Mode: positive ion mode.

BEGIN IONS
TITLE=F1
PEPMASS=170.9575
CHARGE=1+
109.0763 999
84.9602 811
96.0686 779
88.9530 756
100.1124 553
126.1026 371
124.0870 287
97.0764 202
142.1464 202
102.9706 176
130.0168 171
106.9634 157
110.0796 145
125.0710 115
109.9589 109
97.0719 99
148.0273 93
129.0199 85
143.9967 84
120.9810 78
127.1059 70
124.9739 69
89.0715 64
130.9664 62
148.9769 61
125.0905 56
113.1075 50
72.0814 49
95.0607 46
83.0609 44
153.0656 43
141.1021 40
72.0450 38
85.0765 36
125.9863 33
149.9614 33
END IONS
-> Likely inorganic or metal-containing ion. A better scan would help confirm this. (p = 0.78). Retention time: 0.2 min.

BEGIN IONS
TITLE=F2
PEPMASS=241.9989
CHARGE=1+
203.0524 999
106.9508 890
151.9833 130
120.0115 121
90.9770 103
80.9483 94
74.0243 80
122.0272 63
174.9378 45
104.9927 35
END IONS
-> Likely inorganic or metal-containing ion. A better scan would help confirm this. (p = 0.78). Retention time: 0.2 min.

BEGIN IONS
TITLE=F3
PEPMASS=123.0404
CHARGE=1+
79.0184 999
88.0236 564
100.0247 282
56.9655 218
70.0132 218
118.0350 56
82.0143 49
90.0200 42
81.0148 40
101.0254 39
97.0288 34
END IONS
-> Likely magnesium adduct ion: MgC4H7N2O+. A better scan would help confirm this. (p = 0.85). Retention time: 0.2 min.

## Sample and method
Sample origin: Homo sapiens
Mass spectrometer: Q Exactive
Study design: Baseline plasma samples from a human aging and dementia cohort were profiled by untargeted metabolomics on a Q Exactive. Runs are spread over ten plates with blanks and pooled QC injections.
Material: blood plasma
Title: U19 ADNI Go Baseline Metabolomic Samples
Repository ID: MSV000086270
